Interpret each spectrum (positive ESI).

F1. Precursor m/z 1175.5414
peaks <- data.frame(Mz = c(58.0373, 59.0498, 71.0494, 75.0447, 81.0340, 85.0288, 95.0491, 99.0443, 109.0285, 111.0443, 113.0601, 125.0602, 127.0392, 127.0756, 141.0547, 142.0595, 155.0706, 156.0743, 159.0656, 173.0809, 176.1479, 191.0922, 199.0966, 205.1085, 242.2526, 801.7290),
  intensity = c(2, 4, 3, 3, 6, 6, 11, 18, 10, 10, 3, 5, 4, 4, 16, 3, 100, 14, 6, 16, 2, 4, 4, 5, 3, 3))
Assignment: Small ions: 125.0602 C7H9O2+, 85.0288 C4H5O2+, 81.0340 C5H5O+. tR 5.5 min.

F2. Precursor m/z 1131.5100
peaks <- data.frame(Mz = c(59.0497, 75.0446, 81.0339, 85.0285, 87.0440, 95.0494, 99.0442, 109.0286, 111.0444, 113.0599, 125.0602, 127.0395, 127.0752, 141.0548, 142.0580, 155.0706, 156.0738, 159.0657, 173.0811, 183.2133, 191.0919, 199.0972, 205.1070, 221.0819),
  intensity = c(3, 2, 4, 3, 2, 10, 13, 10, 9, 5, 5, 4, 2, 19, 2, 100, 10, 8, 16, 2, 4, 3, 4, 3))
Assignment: Small ions: 111.0444 C6H7O2+, 95.0494 C6H7O+. tR 5.6 min.

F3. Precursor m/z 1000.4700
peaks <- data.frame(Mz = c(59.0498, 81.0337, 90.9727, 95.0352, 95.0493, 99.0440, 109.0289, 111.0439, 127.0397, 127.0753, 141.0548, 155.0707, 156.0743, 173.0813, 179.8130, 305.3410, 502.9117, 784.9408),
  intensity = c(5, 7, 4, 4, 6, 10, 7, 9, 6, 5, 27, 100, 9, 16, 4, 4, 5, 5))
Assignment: Small ions: 127.0397 C6H7O3+, 109.0289 C6H5O2+, 81.0337 C5H5O+. tR 5.7 min.

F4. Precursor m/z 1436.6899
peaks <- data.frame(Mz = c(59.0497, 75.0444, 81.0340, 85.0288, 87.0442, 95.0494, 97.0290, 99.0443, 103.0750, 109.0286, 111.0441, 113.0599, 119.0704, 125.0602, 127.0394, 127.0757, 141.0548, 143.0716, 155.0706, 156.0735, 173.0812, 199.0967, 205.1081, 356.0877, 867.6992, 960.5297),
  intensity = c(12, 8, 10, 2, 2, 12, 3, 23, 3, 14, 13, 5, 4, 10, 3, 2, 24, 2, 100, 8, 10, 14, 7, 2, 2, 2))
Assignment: Small ions: 125.0602 C7H9O2+, 95.0494 C6H7O+, 81.0340 C5H5O+, 75.0444 C3H7O2+, 59.0497 C3H7O+. tR 5.9 min.

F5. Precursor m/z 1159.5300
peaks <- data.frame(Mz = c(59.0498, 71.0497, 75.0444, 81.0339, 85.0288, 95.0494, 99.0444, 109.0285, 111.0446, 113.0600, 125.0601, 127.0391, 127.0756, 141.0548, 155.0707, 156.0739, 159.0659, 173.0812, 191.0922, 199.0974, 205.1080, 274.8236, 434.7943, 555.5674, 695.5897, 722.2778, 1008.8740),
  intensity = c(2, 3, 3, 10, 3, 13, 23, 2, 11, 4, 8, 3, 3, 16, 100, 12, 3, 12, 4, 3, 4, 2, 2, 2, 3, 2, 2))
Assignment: Small ions: 155.0707 C8H11O3+, 125.0601 C7H9O2+, 111.0446 C6H7O2+, 99.0444 C5H7O2+, 81.0339 C5H5O+. tR 6.1 min.

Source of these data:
Organism or sample type: Homo sapiens
Instrument: Q Exactive
Study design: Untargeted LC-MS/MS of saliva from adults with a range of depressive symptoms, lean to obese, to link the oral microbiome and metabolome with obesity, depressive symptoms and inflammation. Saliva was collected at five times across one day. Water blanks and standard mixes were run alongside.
Extract: 80% methanol
Material: saliva
Time: 16:00 h
Data set: SEED - Saliva Dataset
Accession: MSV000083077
